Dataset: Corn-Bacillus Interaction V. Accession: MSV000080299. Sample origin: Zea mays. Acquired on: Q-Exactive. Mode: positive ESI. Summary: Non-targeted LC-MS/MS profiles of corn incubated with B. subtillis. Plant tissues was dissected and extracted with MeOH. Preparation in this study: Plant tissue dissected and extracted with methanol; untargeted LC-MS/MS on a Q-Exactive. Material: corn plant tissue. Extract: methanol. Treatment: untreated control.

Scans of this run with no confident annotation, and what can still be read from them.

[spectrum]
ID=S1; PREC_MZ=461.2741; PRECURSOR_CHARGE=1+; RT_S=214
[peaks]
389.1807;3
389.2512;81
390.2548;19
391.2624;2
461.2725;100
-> Likely formula C21H42O9 ([M+Na]+, ion C21H42NaO9+). (p = 0.78).
Structure candidates for C21H42O9 [M+Na]+, most likely first: CC(O)COC(C)COC(C)COC(C)COC(C)COC(C)COCCC(=O)O 0.24; CC(O)COC(C)COC(C)COC(C)COC(C)COC(C)COC(C)C(=O)O (in silico) 0.11; other 0.65
Annotated peaks: 461.2725 = precursor; 389.2512 = C18H38NaO7+ (loss of C3H4O2)

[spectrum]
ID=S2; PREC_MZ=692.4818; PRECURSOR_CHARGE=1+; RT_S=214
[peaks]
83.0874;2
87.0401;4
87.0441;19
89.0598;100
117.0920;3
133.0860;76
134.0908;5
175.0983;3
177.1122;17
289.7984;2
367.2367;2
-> Ion formula probably C32H70NO14+. Likely class: Organooxygen compounds. (p = 0.67).
Structure candidates for C32H66O14 [M+NH4]+, most likely first: CC(CO)OCC(C)OCC(C)OCC(C)OCC(C)OCC(C)OCCOCCOCCOCCOCCOCCOCCO (in silico) 0.10; other 0.90
Annotated peaks: 177.1122 = C8H17O4+; 133.0860 = C6H13O3+; 89.0598 = C4H9O2+; 87.0441 = C4H7O2+

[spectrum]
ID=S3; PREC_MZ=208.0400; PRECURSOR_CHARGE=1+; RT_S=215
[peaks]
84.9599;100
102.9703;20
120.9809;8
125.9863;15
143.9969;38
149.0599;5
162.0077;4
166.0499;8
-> Probably not a sample metabolite as such: calcium adduct ion, CaC7H10N3O2+. (p = 0.80)

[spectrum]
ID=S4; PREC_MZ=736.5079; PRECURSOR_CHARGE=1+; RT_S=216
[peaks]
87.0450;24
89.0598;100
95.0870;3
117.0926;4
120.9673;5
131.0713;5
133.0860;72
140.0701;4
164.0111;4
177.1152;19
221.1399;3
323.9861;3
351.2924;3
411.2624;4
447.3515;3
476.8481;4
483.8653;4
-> Likely formula C34H70O15 ([M+NH4]+, ion C34H74NO15+). Likely class: Organooxygen compounds. A better scan would help confirm this. (p = 0.81).
Structure candidates for C34H70O15 [M+NH4]+, most likely first: CCCCCCOCCOCCOCCOCCOCCOCCOCCOCCOCCOCCOCCOCCOCCOCCO (in silico) 0.13; other 0.87
Annotated peaks: 177.1152 = C11H15NO+•; 133.0860 = C6H13O3+; 131.0713 = C6H11O3+; 89.0598 = C4H9O2+; 87.0450 = C4H7O2+

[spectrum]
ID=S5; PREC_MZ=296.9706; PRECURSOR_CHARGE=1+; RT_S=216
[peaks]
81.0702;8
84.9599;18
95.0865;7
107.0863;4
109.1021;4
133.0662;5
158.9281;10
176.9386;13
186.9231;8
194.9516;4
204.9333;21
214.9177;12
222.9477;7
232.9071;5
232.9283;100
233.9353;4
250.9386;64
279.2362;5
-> Reads as inorganic or metal-containing ion. (p = 0.80)

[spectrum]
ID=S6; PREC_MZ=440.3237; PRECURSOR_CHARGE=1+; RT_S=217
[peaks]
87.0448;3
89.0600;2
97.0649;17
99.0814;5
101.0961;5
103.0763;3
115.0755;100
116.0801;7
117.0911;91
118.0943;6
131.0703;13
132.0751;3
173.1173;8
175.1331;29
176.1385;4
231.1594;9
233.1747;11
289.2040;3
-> Likely formula C21H42O8 ([M+NH4]+, ion C21H46NO8+). Likely class: Organooxygen compounds. A better scan would help confirm this. (p = 0.89).
Structure candidates for C21H42O8 [M+NH4]+, most likely first: CC(O)COC(C)COC(C)COC(C)COC(C)COC(C)COCC1CO1 (in silico) 0.10; other 0.90
Annotated peaks: 233.1747 = C12H25O4+; 231.1594 = C12H23O4+; 175.1331 = C9H19O3+; 173.1173 = C9H17O3+; 131.0703 = C6H11O3+; 117.0911 = C6H13O2+; 115.0755 = C6H11O2+; 101.0961 = C6H13O+; 99.0814 = C6H11O+; 97.0649 = C6H9O+

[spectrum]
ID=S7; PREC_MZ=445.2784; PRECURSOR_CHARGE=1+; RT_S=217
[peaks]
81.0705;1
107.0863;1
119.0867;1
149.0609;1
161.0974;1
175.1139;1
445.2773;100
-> The ion is C21H42NaO8+. Another ion of the same compound would help confirm this.

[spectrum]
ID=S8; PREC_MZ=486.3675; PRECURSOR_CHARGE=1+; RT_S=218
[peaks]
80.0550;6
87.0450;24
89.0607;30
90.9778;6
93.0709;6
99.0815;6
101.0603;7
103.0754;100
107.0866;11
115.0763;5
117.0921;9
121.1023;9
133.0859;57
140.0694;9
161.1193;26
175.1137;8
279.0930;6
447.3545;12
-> Ion formula probably C23H52NO9+. A better scan would help confirm this. (p = 0.70).
Annotated peaks: 161.1193 = C11H15N+•; 133.0859 = C6H13O3+; 115.0763 = C6H11O2+; 107.0866 = C8H11+; 103.0754 = C5H11O2+; 101.0603 = C5H9O2+; 93.0709 = C7H9+; 89.0607 = C4H9O2+; 87.0450 = C4H7O2+

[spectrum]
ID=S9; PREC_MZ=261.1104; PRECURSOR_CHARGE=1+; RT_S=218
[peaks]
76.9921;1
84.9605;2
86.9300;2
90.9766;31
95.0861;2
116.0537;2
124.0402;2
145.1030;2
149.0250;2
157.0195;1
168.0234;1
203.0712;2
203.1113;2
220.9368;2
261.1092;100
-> Reads as inorganic or metal-containing ion. (p = 0.80)

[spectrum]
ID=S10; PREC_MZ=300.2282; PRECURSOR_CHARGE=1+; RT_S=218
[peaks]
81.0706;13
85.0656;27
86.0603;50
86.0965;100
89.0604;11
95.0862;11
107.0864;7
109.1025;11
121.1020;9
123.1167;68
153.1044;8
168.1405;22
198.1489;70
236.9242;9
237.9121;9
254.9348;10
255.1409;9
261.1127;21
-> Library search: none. Tentative formulas, best first: C15H30N3O3+, score 0.44. Low-mass fragments fit 123.1167 C9H15+, 121.1020 C9H13+, 107.0864 C8H11+, 95.0862 C7H11+, 89.0604 C4H9O2+, 86.0965 C5H12N+, 86.0603 C4H8NO+, 85.0656 C5H9O+, 81.0706 C6H9+. Commonly read as 86.0965 (leucine or isoleucine immonium), though other structures fit.

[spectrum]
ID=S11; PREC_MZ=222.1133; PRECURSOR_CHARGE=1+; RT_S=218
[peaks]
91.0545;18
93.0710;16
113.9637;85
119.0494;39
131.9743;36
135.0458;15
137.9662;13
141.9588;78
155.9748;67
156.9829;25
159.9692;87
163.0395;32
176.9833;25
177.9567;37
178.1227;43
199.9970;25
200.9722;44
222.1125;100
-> Ion formula probably C12H16NO3+. A better scan would help confirm this. Some main peaks are unassigned, so the spectrum may be mixed.

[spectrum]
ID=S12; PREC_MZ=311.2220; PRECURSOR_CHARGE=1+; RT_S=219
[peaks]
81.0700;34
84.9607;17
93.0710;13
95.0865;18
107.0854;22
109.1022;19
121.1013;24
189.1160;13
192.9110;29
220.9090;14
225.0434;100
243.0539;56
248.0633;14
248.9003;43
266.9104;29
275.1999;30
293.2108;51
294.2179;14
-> The ion is C18H31O4+. A better scan would help confirm this. Some main peaks are unassigned, so the spectrum may be mixed.

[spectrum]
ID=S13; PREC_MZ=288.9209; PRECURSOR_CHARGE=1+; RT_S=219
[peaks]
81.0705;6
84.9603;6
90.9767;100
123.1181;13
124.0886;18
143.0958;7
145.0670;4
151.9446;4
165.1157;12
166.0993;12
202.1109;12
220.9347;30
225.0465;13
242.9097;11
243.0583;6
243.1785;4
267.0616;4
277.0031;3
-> Reads as inorganic or metal-containing ion. (p = 0.80)

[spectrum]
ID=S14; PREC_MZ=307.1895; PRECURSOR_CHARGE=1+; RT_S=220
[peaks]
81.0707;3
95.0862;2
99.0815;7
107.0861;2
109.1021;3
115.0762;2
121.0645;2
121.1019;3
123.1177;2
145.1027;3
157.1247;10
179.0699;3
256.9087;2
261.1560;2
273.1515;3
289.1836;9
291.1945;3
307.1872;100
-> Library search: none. Formula: undetermined. Low-mass fragments fit 123.1177 C9H15+, 121.1019 C9H13+, 115.0762 C6H11O2+, 109.1021 C8H13+, 107.0861 C8H11+, 95.0862 C7H11+, 81.0707 C6H9+.

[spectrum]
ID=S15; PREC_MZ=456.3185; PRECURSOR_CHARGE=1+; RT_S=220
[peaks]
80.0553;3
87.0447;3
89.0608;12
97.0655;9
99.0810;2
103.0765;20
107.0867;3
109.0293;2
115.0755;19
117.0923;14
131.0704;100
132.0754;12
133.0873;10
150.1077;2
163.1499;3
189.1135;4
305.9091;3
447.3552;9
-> Likely formula C21H42O9 ([M+NH4]+, ion C21H46NO9+). A better scan would help confirm this. (p = 0.70).
Annotated peaks: 131.0704 = C6H11O3+; 115.0755 = C6H11O2+; 97.0655 = C6H9O+

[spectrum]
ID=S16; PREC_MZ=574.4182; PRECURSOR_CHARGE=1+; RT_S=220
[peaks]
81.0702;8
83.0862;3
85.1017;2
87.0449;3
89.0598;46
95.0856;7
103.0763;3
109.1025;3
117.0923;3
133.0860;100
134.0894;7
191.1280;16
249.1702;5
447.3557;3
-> Likely formula C27H56O11 ([M+NH4]+, ion C27H60NO11+). Likely class: Organooxygen compounds. (p = 0.89).
Structure candidates for C27H56O11 [M+NH4]+, most likely first: CC(CO)OCC(C)OCC(C)OCC(C)OCC(C)OCC(C)OCC(C)OCCOCCOCCO (in silico) 0.14; other 0.86
Annotated peaks: 249.1702 = C12H25O5+; 191.1280 = C9H19O4+; 133.0860 = C6H13O3+; 95.0856 = C7H11+; 89.0598 = C4H9O2+; 81.0702 = C6H9+

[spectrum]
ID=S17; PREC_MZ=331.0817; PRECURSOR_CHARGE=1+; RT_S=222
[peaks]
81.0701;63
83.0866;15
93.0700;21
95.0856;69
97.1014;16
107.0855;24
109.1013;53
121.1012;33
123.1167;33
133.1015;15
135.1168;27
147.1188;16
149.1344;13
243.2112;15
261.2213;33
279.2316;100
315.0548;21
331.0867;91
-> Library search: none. Formula: undetermined. Low-mass fragments fit 123.1167 C9H15+, 121.1012 C9H13+, 109.1013 C8H13+, 107.0855 C8H11+, 97.1014 C7H13+, 95.0856 C7H11+, 93.0700 C7H9+, 81.0701 C6H9+.

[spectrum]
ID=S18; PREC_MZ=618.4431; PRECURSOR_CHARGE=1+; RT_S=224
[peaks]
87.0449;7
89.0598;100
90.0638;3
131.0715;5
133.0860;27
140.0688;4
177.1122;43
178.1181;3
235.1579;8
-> Likely formula C29H60O12 ([M+NH4]+, ion C29H64NO12+). Likely class: Organooxygen compounds. (p = 0.89).
Structure candidates for C29H60O12 [M+NH4]+, most likely first: CC(CO)OCC(C)OCC(C)OCC(C)OCC(C)OCC(C)OCC(C)OCCOCCOCCOCCO (in silico) 0.10; other 0.90
Annotated peaks: 177.1122 = C8H17O4+; 133.0860 = C6H13O3+; 89.0598 = C4H9O2+; 87.0449 = C4H7O2+

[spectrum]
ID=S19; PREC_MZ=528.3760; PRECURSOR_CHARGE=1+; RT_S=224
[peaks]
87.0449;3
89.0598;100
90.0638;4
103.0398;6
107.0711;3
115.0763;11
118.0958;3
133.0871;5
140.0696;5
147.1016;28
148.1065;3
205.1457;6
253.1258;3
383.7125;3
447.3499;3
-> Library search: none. Formula: undetermined. Low-mass fragments fit 115.0763 C6H11O2+, 103.0398 C4H7O3+, 89.0598 C4H9O2+. Commonly read as 89.0598 (polyethylene glycol unit), though other structures fit.

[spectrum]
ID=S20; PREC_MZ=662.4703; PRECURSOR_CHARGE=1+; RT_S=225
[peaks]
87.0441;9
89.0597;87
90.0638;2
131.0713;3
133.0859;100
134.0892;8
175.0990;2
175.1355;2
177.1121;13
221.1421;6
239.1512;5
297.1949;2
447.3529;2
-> Likely formula C31H64O13 ([M+NH4]+, ion C31H68NO13+). (p = 0.74).
Structure candidates for C31H64O13 [M+NH4]+, most likely first: CCCCCCCOCCOCCOCCOCCOCCOCCOCCOCCOCCOCCOCCOCCO 0.19; CC(CO)OCC(C)OCC(C)OCC(C)OCC(C)OCC(C)OCC(C)OCCOCCOCCOCCOCCO (in silico) 0.07; other 0.74
Annotated peaks: 177.1121 = C8H17O4+; 133.0859 = C6H13O3+; 89.0597 = C4H9O2+; 87.0441 = C4H7O2+

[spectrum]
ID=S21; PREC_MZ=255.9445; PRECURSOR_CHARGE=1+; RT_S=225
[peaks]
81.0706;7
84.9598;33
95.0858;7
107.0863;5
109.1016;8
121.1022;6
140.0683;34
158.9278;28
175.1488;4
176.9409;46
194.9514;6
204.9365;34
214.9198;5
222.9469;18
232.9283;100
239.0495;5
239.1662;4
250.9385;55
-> Reads as inorganic or metal-containing ion. (p = 0.80)

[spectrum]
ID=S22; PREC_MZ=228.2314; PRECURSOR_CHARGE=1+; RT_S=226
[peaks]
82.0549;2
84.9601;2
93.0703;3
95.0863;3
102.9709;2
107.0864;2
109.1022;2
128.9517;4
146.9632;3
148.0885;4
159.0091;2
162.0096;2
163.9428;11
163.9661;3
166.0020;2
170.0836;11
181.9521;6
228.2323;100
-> Ion formula probably C14H30NO+. A better scan would help confirm this.

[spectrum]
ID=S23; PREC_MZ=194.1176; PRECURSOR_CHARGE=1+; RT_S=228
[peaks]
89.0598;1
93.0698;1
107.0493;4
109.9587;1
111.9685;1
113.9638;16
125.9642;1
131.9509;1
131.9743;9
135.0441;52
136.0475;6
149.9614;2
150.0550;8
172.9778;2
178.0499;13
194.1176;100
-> Likely formula C11H15NO2 ([M+H]+, ion C11H16NO2+). (p = 0.74).
Annotated peaks: 194.1176 = precursor; 150.0550 = C8H8NO2+ (loss of C3H8); 135.0441 = C8H7O2+ (loss of C3H9N); 107.0493 = C7H7O+ (loss of C4H9NO)

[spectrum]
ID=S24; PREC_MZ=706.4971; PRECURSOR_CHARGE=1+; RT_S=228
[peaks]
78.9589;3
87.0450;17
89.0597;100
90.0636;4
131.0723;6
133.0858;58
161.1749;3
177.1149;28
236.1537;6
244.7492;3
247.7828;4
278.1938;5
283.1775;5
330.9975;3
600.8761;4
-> Ion formula probably C33H72NO14+. (p = 0.77).
Annotated peaks: 177.1149 = C11H15NO+•; 133.0858 = C6H13O3+; 89.0597 = C4H9O2+; 87.0450 = C4H7O2+

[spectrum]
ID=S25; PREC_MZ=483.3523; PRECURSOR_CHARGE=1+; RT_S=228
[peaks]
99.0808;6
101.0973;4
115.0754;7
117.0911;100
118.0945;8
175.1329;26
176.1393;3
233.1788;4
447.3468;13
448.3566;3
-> [M+H]+ of C24H50O9; best candidate, uncertain: PPG (8), CC(O)COC(C)COC(C)COC(C)COC(C)COC(C)COC(C)COC(C)CO. Likely class: Organooxygen compounds. (p = 0.62).
Structure candidates for C24H50O9 [M+H]+, most likely first: PPG (8), CC(O)COC(C)COC(C)COC(C)COC(C)COC(C)COC(C)COC(C)CO 0.62; CC(O)COC(C)COC(C)COC(C)COCC(C)OCC(C)OCC(C)OCC(C)O 0.06; OCCCOCCCOCCCOCCCOCCCOCCCOCCCOCCCO 0.06; other 0.26
Annotated peaks: 175.1329 = C9H19O3+; 117.0911 = C6H13O2+; 115.0754 = C6H11O2+; 99.0808 = C6H11O+
